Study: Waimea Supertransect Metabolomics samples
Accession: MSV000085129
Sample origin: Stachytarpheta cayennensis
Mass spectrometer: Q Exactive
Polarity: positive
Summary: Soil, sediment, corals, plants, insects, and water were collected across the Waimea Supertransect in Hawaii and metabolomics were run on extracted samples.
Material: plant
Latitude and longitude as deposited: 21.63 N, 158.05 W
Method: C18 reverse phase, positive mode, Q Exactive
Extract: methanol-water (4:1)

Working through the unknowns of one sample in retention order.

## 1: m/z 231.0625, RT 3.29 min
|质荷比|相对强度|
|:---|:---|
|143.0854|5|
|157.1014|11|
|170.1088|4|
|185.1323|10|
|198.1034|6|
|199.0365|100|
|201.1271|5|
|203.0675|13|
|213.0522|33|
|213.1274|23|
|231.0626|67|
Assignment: Best ion formula, uncertain: C11H12NaO4+. Estimated probability 0.67.
Assigned peaks: m/z 231.0626 precursor | m/z 213.0522 C11H10NaO3+ | m/z 203.0675 C10H12NaO3+ | m/z 199.0365 C10H8NaO3+

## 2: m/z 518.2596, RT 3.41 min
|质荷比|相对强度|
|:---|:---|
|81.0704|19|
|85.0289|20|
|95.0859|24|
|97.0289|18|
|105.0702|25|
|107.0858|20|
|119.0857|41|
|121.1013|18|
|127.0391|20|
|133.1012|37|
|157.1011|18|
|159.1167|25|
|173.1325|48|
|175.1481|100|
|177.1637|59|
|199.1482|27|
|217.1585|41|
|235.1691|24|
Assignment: Best ion formula, uncertain: C24H40NO11+. Estimated probability 0.59.
Assigned peaks: m/z 235.1691 C15H23O2+ | m/z 217.1585 C15H21O+ | m/z 199.1482 C15H19+ | m/z 177.1637 C13H21+ | m/z 175.1481 C13H19+ | m/z 173.1325 C13H17+ | m/z 159.1167 C12H15+ | m/z 157.1011 C12H13+ | m/z 133.1012 C10H13+ | m/z 127.0391 C6H7O3+ | m/z 121.1013 C9H13+ | m/z 119.0857 C9H11+ | m/z 107.0858 C8H11+ | m/z 105.0702 C8H9+ | m/z 97.0289 C5H5O2+ | m/z 95.0859 C7H11+ | m/z 85.0289 C4H5O2+ | m/z 81.0704 C6H9+

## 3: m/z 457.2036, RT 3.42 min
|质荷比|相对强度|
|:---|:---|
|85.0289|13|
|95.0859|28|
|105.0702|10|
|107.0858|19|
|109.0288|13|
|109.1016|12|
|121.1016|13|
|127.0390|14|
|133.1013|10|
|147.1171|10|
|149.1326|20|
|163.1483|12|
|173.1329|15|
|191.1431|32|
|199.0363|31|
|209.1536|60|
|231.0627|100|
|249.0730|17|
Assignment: Candidate ion formulas, none certain: C20H34NaO10+ (100% of fragment height). Low-mass fragments fit 173.1329 C13H17+, 163.1483 C12H19+, 149.1326 C11H17+, 147.1171 C11H15+, 133.1013 C10H13+, 127.0390 C6H7O3+, 121.1016 C9H13+, 109.1016 C8H13+, 109.0288 C6H5O2+, 107.0858 C8H11+, 105.0702 C8H9+, 95.0859 C7H11+, 85.0289 C4H5O2+.

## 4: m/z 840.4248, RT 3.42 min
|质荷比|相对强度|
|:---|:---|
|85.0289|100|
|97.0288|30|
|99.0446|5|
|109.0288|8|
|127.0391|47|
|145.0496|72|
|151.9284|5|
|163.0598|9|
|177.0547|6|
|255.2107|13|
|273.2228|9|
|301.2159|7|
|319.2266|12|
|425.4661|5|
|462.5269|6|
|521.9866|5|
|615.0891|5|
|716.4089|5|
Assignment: Tentatively CC1(C(=O)O)CCCC2(C)C3CCC4(OC5OC(CO)C(O)C(OC6OC(CO)C(O)C(O)C6O)C5OC5OC(CO)C(O)C(O)C5O)CC3(CCC12)CC4(C)O or a related isomer (C38H62O19, [M+NH4]+). Likely class: Prenol lipids. Estimated probability 0.51.
Chance of each structure for C38H62O19 [M+NH4]+: CC1(C(=O)O)CCCC2(C)C3CCC4(OC5OC(CO)C(O)C(OC6OC(CO)C(O)C(O)C6O)C5OC5OC(CO)C(O)C(O)C5O)CC3(CCC12)CC4(C)O 23% | CC1(C(=O)OC2OC(CO)C(O)C(O)C2O)CCCC2(C)C3CCC4(OC5OC(CO)C(O)C(O)C5OC5OC(CO)C(O)C(O)C5O)CC3(CCC12)CC4(C)O 14% | something else 63%
Assigned peaks: m/z 716.4089 C32H62NO16+ | m/z 319.2266 C20H31O3+ | m/z 301.2159 C20H29O2+ | m/z 255.2107 C19H27+ | m/z 177.0547 C10H9O3+ | m/z 163.0598 C6H11O5+ | m/z 145.0496 C6H9O4+ | m/z 127.0391 C6H7O3+ | m/z 109.0288 C6H5O2+ | m/z 99.0446 C5H7O2+ | m/z 97.0288 C5H5O2+ | m/z 85.0289 C4H5O2+

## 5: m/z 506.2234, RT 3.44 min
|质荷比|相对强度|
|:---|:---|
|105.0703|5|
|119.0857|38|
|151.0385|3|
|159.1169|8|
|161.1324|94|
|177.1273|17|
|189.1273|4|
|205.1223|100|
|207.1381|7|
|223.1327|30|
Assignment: Ion C22H36NO12+, likely [M+NH4]+ of C22H32O12; structure open. Estimated probability 0.89.
Assigned peaks: m/z 223.1327 C13H19O3+ | m/z 207.1381 C13H19O2+ | m/z 205.1223 C13H17O2+ | m/z 177.1273 C12H17O+ | m/z 161.1324 C12H17+ | m/z 159.1169 C12H15+ | m/z 119.0857 C9H11+ | m/z 105.0703 C8H9+

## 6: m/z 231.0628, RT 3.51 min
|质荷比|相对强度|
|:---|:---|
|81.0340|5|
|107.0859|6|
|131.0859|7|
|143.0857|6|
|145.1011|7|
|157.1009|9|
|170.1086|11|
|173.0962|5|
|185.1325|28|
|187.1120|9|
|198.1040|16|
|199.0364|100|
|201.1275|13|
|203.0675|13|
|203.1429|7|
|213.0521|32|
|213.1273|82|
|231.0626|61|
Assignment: Ion C11H12NaO4+, likely [M+Na]+ of C11H12O4; structure open.

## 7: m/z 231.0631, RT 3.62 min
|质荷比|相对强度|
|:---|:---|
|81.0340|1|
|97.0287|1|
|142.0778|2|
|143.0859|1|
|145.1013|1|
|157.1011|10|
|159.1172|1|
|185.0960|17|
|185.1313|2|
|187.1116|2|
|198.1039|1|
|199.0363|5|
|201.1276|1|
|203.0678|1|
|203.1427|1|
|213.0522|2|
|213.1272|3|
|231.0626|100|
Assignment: Ion C11H12NaO4+, likely [M+Na]+ of C11H12O4; structure open.

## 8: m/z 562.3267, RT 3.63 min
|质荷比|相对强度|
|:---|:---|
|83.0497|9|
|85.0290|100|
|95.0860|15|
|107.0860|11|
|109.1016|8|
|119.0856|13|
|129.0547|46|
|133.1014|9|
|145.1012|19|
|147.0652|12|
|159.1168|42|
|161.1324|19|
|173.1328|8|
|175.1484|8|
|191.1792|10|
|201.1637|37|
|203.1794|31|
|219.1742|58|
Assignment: Candidate ion formulas, none certain: C33H44N3O5+ (100% of fragment height). Low-mass fragments fit 173.1328 C13H17+, 161.1324 C12H17+, 159.1168 C12H15+, 147.0652 C6H11O4+, 145.1012 C11H13+, 133.1014 C10H13+, 129.0547 C6H9O3+, 119.0856 C9H11+, 109.1016 C8H13+, 107.0860 C8H11+, 95.0860 C7H11+, 85.0290 C4H5O2+, 83.0497 C5H7O+.

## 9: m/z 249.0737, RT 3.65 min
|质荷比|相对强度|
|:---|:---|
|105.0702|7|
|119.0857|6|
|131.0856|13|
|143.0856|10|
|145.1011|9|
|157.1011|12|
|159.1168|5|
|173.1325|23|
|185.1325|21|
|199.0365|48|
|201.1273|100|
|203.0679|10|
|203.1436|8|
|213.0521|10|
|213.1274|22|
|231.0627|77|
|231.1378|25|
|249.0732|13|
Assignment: Best ion formula, uncertain: C11H14NaO5+. This scan alone may not settle the call. Some main peaks are unassigned, so the spectrum may be mixed.

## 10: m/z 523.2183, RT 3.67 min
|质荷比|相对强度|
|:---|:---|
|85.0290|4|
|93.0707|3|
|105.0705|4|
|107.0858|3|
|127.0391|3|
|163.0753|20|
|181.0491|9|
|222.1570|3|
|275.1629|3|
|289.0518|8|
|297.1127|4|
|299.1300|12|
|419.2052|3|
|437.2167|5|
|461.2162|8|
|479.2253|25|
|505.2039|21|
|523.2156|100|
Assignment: Low-mass fragments fit 127.0391 C6H7O3+, 107.0858 C8H11+, 105.0705 C8H9+, 85.0290 C4H5O2+.

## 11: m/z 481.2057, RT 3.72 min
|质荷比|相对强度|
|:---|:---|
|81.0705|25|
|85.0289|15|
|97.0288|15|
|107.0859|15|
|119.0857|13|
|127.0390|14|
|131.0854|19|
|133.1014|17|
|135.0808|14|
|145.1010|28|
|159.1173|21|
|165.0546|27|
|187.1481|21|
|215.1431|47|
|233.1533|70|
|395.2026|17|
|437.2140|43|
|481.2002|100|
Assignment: Low-mass fragments fit 159.1173 C12H15+, 145.1010 C11H13+, 135.0808 C9H11O+, 133.1014 C10H13+, 131.0854 C10H11+, 127.0390 C6H7O3+, 119.0857 C9H11+, 107.0859 C8H11+, 97.0288 C5H5O2+, 85.0289 C4H5O2+, 81.0705 C6H9+.

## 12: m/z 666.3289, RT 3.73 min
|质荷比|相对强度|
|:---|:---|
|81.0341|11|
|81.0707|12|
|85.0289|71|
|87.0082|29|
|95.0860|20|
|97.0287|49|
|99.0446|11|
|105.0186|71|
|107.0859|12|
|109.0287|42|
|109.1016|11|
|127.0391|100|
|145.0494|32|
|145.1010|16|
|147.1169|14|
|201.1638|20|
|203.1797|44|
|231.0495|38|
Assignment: Candidate ion formulas, none certain: C37H48NO10+ (97% of fragment height). Low-mass fragments fit 147.1169 C11H15+, 145.1010 C11H13+, 127.0391 C6H7O3+, 109.1016 C8H13+, 109.0287 C6H5O2+, 107.0859 C8H11+, 105.0186 C3H5O4+, 99.0446 C5H7O2+, 97.0287 C5H5O2+, 95.0860 C7H11+, 87.0082 C3H3O3+, 85.0289 C4H5O2+, 81.0341 C5H5O+.

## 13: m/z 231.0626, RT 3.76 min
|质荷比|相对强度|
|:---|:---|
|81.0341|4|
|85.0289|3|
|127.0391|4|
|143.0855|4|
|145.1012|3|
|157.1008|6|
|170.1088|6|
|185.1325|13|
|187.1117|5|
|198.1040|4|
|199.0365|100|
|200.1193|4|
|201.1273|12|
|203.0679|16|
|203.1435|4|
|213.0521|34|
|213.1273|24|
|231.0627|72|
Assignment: Ion C11H12NaO4+, likely [M+Na]+ of C11H12O4; structure open. This scan alone may not settle the call. Estimated probability 0.79.
Assigned peaks: m/z 231.0627 precursor | m/z 213.0521 C11H10NaO3+ | m/z 203.0679 C10H12NaO3+ | m/z 199.0365 C10H8NaO3+

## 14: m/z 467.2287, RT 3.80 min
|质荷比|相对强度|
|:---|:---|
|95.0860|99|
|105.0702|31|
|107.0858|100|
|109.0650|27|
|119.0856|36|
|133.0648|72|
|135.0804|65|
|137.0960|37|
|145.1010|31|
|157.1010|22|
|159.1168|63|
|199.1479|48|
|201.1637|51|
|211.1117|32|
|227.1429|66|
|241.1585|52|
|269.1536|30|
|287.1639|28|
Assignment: Best ion formula, uncertain: C24H35O9+. This scan alone may not settle the call. Estimated probability 0.90.
Assigned peaks: m/z 287.1639 C18H23O3+ | m/z 269.1536 C18H21O2+ | m/z 241.1585 C17H21O+ | m/z 227.1429 C16H19O+ | m/z 211.1117 C15H15O+ | m/z 201.1637 C15H21+ | m/z 199.1479 C15H19+ | m/z 159.1168 C12H15+ | m/z 157.1010 C12H13+ | m/z 145.1010 C11H13+ | m/z 137.0960 C9H13O+ | m/z 135.0804 C9H11O+ | m/z 133.0648 C9H9O+ | m/z 119.0856 C9H11+ | m/z 109.0650 C7H9O+ | m/z 107.0858 C8H11+ | m/z 105.0702 C8H9+ | m/z 95.0860 C7H11+

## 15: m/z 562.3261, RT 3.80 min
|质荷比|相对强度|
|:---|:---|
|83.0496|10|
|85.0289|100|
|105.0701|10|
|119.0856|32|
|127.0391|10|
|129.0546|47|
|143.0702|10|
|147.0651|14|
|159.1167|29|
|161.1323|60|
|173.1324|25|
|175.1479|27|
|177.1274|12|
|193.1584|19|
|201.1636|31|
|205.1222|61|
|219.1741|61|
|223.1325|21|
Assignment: Low-mass fragments fit 173.1324 C13H17+, 161.1323 C12H17+, 159.1167 C12H15+, 143.0702 C7H11O3+, 129.0546 C6H9O3+, 127.0391 C6H7O3+, 119.0856 C9H11+, 105.0701 C8H9+, 85.0289 C4H5O2+, 83.0496 C5H7O+.

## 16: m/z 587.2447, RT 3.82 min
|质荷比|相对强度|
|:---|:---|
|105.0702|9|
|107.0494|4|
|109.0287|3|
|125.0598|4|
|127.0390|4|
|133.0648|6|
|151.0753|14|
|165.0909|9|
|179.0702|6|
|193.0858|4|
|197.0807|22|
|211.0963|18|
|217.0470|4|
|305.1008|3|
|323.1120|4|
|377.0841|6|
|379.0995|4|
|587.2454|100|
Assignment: Best ion formula, uncertain: C29H40NaO11+. This scan alone may not settle the call. Estimated probability 0.77.
Assigned peaks: m/z 587.2454 precursor | m/z 379.0995 C16H20NaO9+ | m/z 377.0841 C16H18NaO9+ | m/z 323.1120 C16H19O7+ | m/z 305.1008 C14H18NaO6+ | m/z 217.0470 C10H10NaO4+ | m/z 211.0963 C11H15O4+ | m/z 197.0807 C10H13O4+ | m/z 193.0858 C11H13O3+ | m/z 179.0702 C10H11O3+ | m/z 165.0909 C10H13O2+ | m/z 151.0753 C9H11O2+ | m/z 133.0648 C9H9O+ | m/z 127.0390 C6H7O3+ | m/z 125.0598 C7H9O2+ | m/z 109.0287 C6H5O2+ | m/z 107.0494 C7H7O+ | m/z 105.0702 C8H9+

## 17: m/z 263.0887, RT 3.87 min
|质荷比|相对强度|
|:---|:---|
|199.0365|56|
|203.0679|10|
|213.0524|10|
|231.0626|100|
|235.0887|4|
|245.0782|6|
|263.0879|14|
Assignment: Ion C12H16NaO5+, likely [M+Na]+ of C12H16O5; structure open. This scan alone may not settle the call. Estimated probability 0.91.
Assigned peaks: m/z 263.0879 precursor | m/z 245.0782 C12H14NaO4+ | m/z 231.0626 C11H12NaO4+ | m/z 203.0679 C10H12NaO3+

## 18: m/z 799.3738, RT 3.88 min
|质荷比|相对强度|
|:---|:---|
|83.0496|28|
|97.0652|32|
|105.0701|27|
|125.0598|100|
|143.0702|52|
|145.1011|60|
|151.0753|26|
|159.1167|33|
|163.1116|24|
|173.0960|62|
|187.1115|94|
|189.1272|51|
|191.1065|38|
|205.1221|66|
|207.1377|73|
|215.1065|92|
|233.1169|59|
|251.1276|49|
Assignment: Best ion formula, uncertain: C39H59O17+. This ion alone may not settle the call. Estimated probability 0.70.
Assigned peaks: m/z 251.1276 C14H19O4+ | m/z 233.1169 C14H17O3+ | m/z 215.1065 C14H15O2+ | m/z 207.1377 C13H19O2+ | m/z 205.1221 C13H17O2+ | m/z 191.1065 C12H15O2+ | m/z 189.1272 C13H17O+ | m/z 187.1115 C13H15O+ | m/z 173.0960 C12H13O+ | m/z 163.1116 C11H15O+ | m/z 159.1167 C12H15+ | m/z 151.0753 C9H11O2+ | m/z 145.1011 C11H13+ | m/z 143.0702 C7H11O3+ | m/z 125.0598 C7H9O2+ | m/z 105.0701 C8H9+ | m/z 97.0652 C6H9O+ | m/z 83.0496 C5H7O+

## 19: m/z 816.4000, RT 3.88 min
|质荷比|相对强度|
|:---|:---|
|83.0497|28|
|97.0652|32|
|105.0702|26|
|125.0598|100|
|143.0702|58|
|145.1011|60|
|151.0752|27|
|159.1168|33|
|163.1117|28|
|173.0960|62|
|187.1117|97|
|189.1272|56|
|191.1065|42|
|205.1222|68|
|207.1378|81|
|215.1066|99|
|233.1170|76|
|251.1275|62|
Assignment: Best ion formula, uncertain: C39H62NO17+. This ion alone may not settle the call. Estimated probability 0.70.
Assigned peaks: m/z 251.1275 C14H19O4+ | m/z 233.1170 C14H17O3+ | m/z 215.1066 C14H15O2+ | m/z 207.1378 C13H19O2+ | m/z 205.1222 C13H17O2+ | m/z 191.1065 C12H15O2+ | m/z 189.1272 C13H17O+ | m/z 187.1117 C13H15O+ | m/z 173.0960 C12H13O+ | m/z 163.1117 C11H15O+ | m/z 159.1168 C12H15+ | m/z 151.0752 C9H11O2+ | m/z 145.1011 C11H13+ | m/z 143.0702 C7H11O3+ | m/z 125.0598 C7H9O2+ | m/z 105.0702 C8H9+ | m/z 97.0652 C6H9O+ | m/z 83.0497 C5H7O+

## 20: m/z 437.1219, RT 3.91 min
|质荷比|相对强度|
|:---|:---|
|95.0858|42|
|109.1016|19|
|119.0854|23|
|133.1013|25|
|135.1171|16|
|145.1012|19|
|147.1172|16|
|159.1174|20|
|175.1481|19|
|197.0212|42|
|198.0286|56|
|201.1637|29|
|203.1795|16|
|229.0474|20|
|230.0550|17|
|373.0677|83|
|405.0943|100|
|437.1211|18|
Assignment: Ion C22H22NaO8+, likely [M+Na]+ of C22H22O8; structure open. Estimated probability 0.85.
Assigned peaks: m/z 437.1211 precursor | m/z 405.0943 C21H18NaO7+ | m/z 230.0550 C11H11NaO4+• | m/z 229.0474 C11H10NaO4+ | m/z 198.0286 C10H7NaO3+• | m/z 197.0212 C10H6NaO3+ | m/z 159.1174 C12H15+ | m/z 147.1172 C11H15+ | m/z 145.1012 C11H13+ | m/z 135.1171 C10H15+ | m/z 133.1013 C10H13+ | m/z 119.0854 C9H11+ | m/z 109.1016 C8H13+ | m/z 95.0858 C7H11+

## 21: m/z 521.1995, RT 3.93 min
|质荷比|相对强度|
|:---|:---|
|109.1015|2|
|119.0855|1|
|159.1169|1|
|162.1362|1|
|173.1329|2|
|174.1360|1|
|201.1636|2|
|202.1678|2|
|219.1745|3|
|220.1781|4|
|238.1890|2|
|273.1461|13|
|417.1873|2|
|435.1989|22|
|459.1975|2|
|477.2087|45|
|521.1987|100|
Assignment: Ion C24H34NaO11+, likely [M+Na]+ of C24H34O11; structure open. This scan alone may not settle the call. Estimated probability 0.86.
Assigned peaks: m/z 521.1987 precursor | m/z 477.2087 C23H34NaO9+ | m/z 435.1989 C21H32NaO8+ | m/z 273.1461 C15H22NaO3+ | m/z 219.1745 C15H23O+ | m/z 201.1636 C15H21+ | m/z 173.1329 C13H17+ | m/z 109.1015 C8H13+

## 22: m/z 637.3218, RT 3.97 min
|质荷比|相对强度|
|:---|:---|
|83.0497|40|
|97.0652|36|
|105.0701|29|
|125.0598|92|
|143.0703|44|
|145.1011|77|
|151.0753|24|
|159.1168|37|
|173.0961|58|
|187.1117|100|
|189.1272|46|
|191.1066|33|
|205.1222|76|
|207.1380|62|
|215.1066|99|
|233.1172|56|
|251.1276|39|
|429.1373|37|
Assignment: Candidate ion formulas, none certain: C33H49O12+ (92% of fragment height). Top candidate: [M+H]+ of C33H48O12. Under C33H49O12+: fragments: 251.1276 C14H19O4+, 233.1172 C14H17O3+, 215.1066 C14H15O2+, 207.1380 C13H19O2+, 205.1222 C13H17O2+, 191.1066 C12H15O2+, 189.1272 C13H17O+, 187.1117 C13H15O+, 173.0961 C12H13O+, 159.1168 C12H15+, 151.0753 C9H11O2+, 145.1011 C11H13+, 143.0703 C7H11O3+, 125.0598 C7H9O2+, 105.0701 C8H9+, 97.0652 C6H9O+, 83.0497 C5H7O+.

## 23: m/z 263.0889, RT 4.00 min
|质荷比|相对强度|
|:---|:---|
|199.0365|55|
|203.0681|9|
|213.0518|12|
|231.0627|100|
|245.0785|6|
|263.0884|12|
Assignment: Best ion formula, uncertain: C12H16NaO5+. Possibly formed in the source. Estimated probability 0.88.
Assigned peaks: m/z 263.0884 precursor | m/z 245.0785 C12H14NaO4+ | m/z 231.0627 C11H12NaO4+ | m/z 203.0681 C10H12NaO3+

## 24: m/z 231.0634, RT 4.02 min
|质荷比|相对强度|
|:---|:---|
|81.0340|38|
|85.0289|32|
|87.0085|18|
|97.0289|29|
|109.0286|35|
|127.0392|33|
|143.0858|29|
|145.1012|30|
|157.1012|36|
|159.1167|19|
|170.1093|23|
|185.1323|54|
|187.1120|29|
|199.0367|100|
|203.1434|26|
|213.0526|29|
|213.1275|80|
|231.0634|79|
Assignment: Ion C11H12NaO4+, likely [M+Na]+ of C11H12O4; structure open. Estimated probability 0.81.
Assigned peaks: m/z 231.0634 precursor | m/z 213.0526 C11H10NaO3+ | m/z 199.0367 C10H8NaO3+ | m/z 127.0392 C6H7O3+ | m/z 109.0286 C6H5O2+ | m/z 97.0289 C5H5O2+ | m/z 87.0085 C3H3O3+ | m/z 85.0289 C4H5O2+ | m/z 81.0340 C5H5O+

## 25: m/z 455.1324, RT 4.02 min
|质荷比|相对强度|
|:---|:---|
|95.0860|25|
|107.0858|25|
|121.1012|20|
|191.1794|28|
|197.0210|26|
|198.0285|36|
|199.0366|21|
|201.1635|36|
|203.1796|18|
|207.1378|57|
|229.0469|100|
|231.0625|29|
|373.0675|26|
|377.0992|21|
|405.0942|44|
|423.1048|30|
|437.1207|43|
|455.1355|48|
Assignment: Best ion formula, uncertain: C22H24NaO9+. This ion alone may not settle the call. Estimated probability 0.67.
Assigned peaks: m/z 455.1355 precursor | m/z 437.1207 C22H22NaO8+ | m/z 423.1048 C21H20NaO8+ | m/z 377.0992 C20H18NaO6+ | m/z 231.0625 C11H12NaO4+ | m/z 229.0469 C11H10NaO4+ | m/z 207.1378 C13H19O2+ | m/z 201.1635 C15H21+ | m/z 199.0366 C10H8NaO3+ | m/z 198.0285 C10H7NaO3+• | m/z 197.0210 C10H6NaO3+ | m/z 121.1012 C9H13+ | m/z 107.0858 C8H11+ | m/z 95.0860 C7H11+
